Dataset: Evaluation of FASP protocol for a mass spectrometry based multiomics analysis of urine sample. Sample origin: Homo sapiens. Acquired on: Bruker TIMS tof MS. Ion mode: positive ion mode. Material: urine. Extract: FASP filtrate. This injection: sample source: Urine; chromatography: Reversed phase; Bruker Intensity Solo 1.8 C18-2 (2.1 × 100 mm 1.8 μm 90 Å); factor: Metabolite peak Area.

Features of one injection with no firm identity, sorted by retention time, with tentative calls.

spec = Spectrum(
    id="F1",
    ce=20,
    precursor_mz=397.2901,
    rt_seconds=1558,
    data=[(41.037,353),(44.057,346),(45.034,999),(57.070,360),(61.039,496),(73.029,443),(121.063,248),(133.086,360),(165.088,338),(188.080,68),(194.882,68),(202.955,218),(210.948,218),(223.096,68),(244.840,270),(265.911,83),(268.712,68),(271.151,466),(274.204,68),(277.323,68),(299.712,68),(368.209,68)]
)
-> By mass alone: 73.029 C3H5O2+, 57.070 C4H9+, 45.034 C2H5O+, 41.037 C3H5+.

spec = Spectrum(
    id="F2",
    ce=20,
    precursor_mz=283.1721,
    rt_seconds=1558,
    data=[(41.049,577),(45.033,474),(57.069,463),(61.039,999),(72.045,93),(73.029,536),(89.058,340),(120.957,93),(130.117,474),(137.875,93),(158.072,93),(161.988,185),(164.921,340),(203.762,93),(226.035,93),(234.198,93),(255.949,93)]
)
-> By mass alone: 89.058 C4H9O2+, 73.029 C3H5O2+, 72.045 C3H6NO+, 57.069 C4H9+, 45.033 C2H5O+.

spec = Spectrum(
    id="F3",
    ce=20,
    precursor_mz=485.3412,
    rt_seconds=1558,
    data=[(43.056,214,"C3H7+"),(45.033,999,"C2H5O+"),(75.001,54),(133.086,178),(198.867,54),(246.202,54),(253.087,285),(259.076,54),(264.774,54),(272.269,54),(277.894,54),(291.230,321,"C19H31O2+"),(293.255,54),(297.165,232,"C16H25O5+"),(318.835,54),(365.256,238,"C18H37O7+"),(423.826,54),(437.920,54),(473.533,54)]
)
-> Tentative composition C27H49O7+. This scan alone may not settle the call.
Structure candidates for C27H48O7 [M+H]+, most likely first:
  0.29 CCCCCCCCCc1ccc(OCCOCCOCCOCCOCCOCCO)cc1
  0.05 CCCCCCCCCc1ccccc1OCCOCCOCCOCCOCCOCCO
  0.66 none of these

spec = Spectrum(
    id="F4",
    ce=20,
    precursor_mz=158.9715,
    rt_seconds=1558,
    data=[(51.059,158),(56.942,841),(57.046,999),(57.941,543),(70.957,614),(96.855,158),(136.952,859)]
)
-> Reads as inorganic or metal-containing ion.

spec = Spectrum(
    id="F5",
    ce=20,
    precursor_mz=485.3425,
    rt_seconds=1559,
    data=[(45.033,999,"C2H5O+"),(57.068,999,"C4H9+"),(91.051,633),(121.062,616,"C8H9O+"),(125.921,150),(135.113,150),(153.985,150),(173.182,150),(178.866,150),(209.115,583,"C12H17O3+"),(291.230,300,"C19H31O2+"),(292.231,833),(315.172,583),(339.709,150),(359.202,799,"C18H31O7+"),(389.867,649),(441.314,633,"C25H45O6+ (C2H4O lost)")]
)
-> Tentative composition C27H49O7+. This scan alone may not settle the call.
Structure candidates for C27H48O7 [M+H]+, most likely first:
  0.29 CCCCCCCCCc1ccc(OCCOCCOCCOCCOCCOCCO)cc1
  0.05 CCCCCCCCCc1ccccc1OCCOCCOCCOCCOCCOCCO
  0.66 none of these

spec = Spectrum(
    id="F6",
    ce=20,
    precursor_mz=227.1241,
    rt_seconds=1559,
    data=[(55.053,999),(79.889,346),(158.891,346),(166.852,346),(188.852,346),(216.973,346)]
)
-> Tentative composition C12H19O4+. This scan alone may not settle the call. Some main peaks are unassigned, so the spectrum may be mixed.

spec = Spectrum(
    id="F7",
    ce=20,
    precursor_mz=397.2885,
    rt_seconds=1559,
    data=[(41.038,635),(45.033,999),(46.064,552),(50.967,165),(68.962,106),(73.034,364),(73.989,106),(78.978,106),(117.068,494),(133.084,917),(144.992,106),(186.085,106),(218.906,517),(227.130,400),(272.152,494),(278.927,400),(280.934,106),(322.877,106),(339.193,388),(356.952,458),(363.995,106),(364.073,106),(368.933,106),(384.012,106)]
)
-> By mass alone: 46.064 C2H8N+, 45.033 C2H5O+, 41.038 C3H5+.

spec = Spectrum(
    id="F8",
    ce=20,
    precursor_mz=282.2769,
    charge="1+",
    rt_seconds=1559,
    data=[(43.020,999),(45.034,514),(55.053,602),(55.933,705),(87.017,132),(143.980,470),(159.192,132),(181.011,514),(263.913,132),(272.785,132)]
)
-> Tentative composition C18H36NO+. This scan alone may not settle the call. Some main peaks are unassigned, so the spectrum may be mixed.

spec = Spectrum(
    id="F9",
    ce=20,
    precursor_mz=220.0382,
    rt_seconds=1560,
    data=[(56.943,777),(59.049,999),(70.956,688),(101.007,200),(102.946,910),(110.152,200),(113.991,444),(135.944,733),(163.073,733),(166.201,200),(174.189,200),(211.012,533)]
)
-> Reads as inorganic or metal-containing ion. This scan alone may not settle the call.

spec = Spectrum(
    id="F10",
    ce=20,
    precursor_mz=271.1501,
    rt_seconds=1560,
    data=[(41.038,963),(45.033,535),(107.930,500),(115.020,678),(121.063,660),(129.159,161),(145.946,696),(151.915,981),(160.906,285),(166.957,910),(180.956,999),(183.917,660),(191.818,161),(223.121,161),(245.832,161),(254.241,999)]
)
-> By mass alone: 45.033 C2H5O+, 41.038 C3H5+.

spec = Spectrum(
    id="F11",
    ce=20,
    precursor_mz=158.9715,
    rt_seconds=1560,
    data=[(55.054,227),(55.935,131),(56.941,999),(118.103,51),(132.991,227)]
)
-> Reads as inorganic or metal-containing ion. This scan alone may not settle the call.

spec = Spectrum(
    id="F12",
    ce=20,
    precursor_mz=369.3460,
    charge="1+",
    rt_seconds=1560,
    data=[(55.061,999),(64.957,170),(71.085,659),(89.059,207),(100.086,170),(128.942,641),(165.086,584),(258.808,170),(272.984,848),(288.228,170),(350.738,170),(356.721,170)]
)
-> By mass alone: 89.059 C4H9O2+, 71.085 C5H11+.

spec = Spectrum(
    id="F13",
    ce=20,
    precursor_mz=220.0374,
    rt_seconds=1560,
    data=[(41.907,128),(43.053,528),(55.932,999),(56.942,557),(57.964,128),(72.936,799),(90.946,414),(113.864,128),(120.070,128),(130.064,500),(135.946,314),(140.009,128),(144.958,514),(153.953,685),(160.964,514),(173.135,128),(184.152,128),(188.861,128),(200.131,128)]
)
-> Reads as inorganic or metal-containing ion.

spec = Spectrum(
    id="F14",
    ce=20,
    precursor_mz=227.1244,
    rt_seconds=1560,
    data=[(45.033,999,"C2H5O+"),(57.070,515,"C4H9+"),(89.941,140),(121.063,640,"C8H9O+")]
)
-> Tentative composition C12H19O4+. This scan alone may not settle the call.
Structure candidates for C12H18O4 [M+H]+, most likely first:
  0.13 Dibutyl squarate, CCCCOc1c(OCCCC)c(=O)c1=O
  0.87 none of these

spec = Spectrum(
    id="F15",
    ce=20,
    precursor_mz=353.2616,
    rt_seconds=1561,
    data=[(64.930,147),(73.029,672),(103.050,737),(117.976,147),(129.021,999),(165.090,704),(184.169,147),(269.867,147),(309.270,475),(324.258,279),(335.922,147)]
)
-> Losses from the precursor: CO2 to 309.270. By mass alone: 73.029 C3H5O2+.

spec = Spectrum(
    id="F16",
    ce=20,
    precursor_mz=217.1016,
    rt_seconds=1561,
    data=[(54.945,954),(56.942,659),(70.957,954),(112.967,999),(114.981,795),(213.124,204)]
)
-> Reads as inorganic or metal-containing ion. This scan alone may not settle the call.
